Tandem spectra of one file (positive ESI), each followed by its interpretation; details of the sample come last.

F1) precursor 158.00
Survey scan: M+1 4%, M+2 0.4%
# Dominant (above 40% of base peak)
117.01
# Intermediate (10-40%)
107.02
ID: Reads as inorganic or metal-containing ion. This scan alone may not settle the call. Estimated probability 0.78. Retention time: 113 s. CE 35.

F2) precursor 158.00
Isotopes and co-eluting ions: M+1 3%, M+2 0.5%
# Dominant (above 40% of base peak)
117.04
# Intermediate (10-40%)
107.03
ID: Reads as inorganic or metal-containing ion. This scan alone may not settle the call. Estimated probability 0.78. Retention time: 115 s. CE 35.

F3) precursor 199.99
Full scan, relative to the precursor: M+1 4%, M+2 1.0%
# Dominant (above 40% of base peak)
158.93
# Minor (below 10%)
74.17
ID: Reads as inorganic or metal-containing ion. This scan alone may not settle the call. Estimated probability 0.78. Retention time: 116 s. CE 35.

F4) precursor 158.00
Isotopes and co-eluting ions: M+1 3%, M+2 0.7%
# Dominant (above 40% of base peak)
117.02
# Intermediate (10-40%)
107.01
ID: Reads as inorganic or metal-containing ion. This scan alone may not settle the call. Estimated probability 0.78. Retention time: 117 s. CE 35.

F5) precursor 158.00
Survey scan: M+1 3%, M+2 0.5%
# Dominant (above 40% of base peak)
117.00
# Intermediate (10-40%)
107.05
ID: Reads as inorganic or metal-containing ion. This scan alone may not settle the call. Estimated probability 0.78. Retention time: 120 s. CE 35.

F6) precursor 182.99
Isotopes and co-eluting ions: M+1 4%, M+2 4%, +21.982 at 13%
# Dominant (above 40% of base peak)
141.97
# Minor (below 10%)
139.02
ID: Reads as inorganic or metal-containing ion. This scan alone may not settle the call. Estimated probability 0.78. Retention time: 121 s. CE 35.

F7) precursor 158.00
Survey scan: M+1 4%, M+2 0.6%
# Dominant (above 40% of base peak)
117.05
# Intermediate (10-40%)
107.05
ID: Reads as inorganic or metal-containing ion. This scan alone may not settle the call. Estimated probability 0.78. Retention time: 122 s. CE 35.

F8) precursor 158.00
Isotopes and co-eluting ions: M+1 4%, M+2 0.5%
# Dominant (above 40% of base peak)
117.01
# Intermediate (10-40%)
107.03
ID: Reads as inorganic or metal-containing ion. This scan alone may not settle the call. Estimated probability 0.78. Retention time: 127 s. CE 35.

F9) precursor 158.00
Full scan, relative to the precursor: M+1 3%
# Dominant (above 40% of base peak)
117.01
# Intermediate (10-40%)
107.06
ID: Reads as inorganic or metal-containing ion. This scan alone may not settle the call. Estimated probability 0.78. Retention time: 130 s. CE 35.

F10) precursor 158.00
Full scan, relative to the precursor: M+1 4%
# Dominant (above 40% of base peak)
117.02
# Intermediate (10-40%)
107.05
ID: Reads as inorganic or metal-containing ion. This scan alone may not settle the call. Estimated probability 0.78. Retention time: 132 s. CE 35.

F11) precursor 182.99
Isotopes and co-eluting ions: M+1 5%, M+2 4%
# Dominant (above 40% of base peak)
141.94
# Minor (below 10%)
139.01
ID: Reads as inorganic or metal-containing ion. Estimated probability 0.65. Retention time: 159 s. CE 35.

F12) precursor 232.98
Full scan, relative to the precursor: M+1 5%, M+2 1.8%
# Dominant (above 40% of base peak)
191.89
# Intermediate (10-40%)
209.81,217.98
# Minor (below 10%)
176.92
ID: Reads as inorganic or metal-containing ion. Estimated probability 0.65. Retention time: 171 s. CE 35.

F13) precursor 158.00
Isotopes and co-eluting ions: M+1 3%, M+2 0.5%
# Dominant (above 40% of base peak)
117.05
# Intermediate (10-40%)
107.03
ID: Reads as inorganic or metal-containing ion. This scan alone may not settle the call. Estimated probability 0.78. Retention time: 173 s. CE 35.

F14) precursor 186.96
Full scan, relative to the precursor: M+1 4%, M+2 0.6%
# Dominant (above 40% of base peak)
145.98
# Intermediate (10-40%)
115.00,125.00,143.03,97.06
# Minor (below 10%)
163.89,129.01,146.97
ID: Reads as inorganic or metal-containing ion. This scan alone may not settle the call. Estimated probability 0.78. Retention time: 183 s. CE 35.

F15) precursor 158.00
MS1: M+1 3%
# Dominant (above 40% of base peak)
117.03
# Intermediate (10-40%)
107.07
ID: Reads as inorganic or metal-containing ion. This scan alone may not settle the call. Estimated probability 0.78. Retention time: 183 s. CE 35.

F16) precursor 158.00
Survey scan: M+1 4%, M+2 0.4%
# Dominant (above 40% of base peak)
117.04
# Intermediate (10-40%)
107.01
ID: Reads as inorganic or metal-containing ion. This scan alone may not settle the call. Estimated probability 0.78. Retention time: 186 s. CE 35.

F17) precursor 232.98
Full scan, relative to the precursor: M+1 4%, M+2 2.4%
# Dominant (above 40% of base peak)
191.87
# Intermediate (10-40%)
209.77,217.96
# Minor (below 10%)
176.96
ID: Reads as inorganic or metal-containing ion. This scan alone may not settle the call. Estimated probability 0.78. Retention time: 213 s. CE 35.

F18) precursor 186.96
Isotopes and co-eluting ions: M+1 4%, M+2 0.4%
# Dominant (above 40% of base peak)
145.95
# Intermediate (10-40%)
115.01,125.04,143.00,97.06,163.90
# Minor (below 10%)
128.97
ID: Reads as inorganic or metal-containing ion. This scan alone may not settle the call. Estimated probability 0.78. Retention time: 215 s. CE 35.

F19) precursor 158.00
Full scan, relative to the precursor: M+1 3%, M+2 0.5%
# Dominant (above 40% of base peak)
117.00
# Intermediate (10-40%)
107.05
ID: Reads as inorganic or metal-containing ion. This scan alone may not settle the call. Estimated probability 0.78. Retention time: 218 s. CE 35.

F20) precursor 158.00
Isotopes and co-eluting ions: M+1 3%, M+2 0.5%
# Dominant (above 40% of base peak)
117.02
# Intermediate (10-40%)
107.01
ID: Reads as inorganic or metal-containing ion. This scan alone may not settle the call. Estimated probability 0.78. Retention time: 223 s. CE 35.

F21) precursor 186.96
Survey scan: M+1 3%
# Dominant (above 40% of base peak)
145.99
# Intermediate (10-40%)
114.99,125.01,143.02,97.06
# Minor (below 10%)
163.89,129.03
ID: Reads as inorganic or metal-containing ion. This scan alone may not settle the call. Estimated probability 0.78. Retention time: 250 s. CE 35.

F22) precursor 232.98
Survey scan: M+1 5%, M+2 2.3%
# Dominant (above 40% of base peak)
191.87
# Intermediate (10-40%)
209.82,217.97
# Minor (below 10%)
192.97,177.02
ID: Reads as inorganic or metal-containing ion. Estimated probability 0.80. Retention time: 252 s. CE 35.

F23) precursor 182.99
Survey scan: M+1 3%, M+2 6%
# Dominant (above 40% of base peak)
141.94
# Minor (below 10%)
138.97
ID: Reads as inorganic or metal-containing ion. This scan alone may not settle the call. Estimated probability 0.78. Retention time: 262 s. CE 35.

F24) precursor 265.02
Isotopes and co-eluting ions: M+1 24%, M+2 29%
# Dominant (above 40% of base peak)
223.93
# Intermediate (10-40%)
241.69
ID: Reads as inorganic or metal-containing ion. This scan alone may not settle the call. Estimated probability 0.78. Retention time: 276 s. CE 35.

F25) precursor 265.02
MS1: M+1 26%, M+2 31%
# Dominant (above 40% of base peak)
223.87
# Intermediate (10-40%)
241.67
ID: Reads as inorganic or metal-containing ion. This scan alone may not settle the call. Estimated probability 0.78. Retention time: 278 s. CE 35.

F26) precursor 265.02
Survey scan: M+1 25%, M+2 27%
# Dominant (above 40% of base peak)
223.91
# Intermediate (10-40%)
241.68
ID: Reads as inorganic or metal-containing ion. This scan alone may not settle the call. Estimated probability 0.78. Retention time: 279 s. CE 35.

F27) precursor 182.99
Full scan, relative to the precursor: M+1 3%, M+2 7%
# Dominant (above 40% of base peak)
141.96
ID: Reads as inorganic or metal-containing ion. This scan alone may not settle the call. Estimated probability 0.78. Retention time: 294 s. CE 35.

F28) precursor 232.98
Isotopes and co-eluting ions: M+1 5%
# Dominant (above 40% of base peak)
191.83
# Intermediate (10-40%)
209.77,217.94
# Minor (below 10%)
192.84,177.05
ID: Reads as inorganic or metal-containing ion. This scan alone may not settle the call. Estimated probability 0.78. Retention time: 296 s. CE 35.

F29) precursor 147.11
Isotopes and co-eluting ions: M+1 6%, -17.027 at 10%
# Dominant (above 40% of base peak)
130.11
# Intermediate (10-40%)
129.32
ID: Tentative composition C6H15N2O2+. This scan alone may not settle the call. Retention time: 304 s. CE 35.

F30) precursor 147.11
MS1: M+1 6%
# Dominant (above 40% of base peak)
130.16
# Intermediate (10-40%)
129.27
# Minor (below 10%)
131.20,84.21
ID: Tentative composition C6H15N2O2+. This scan alone may not settle the call. Retention time: 307 s. CE 35.

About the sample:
Listed for the study as a whole: Physcomitrium patens, blank sample
Mass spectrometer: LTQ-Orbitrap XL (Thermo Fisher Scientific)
Sample: strain: Gransden; tissue: gametophore; treatment: 18O treatment
Project: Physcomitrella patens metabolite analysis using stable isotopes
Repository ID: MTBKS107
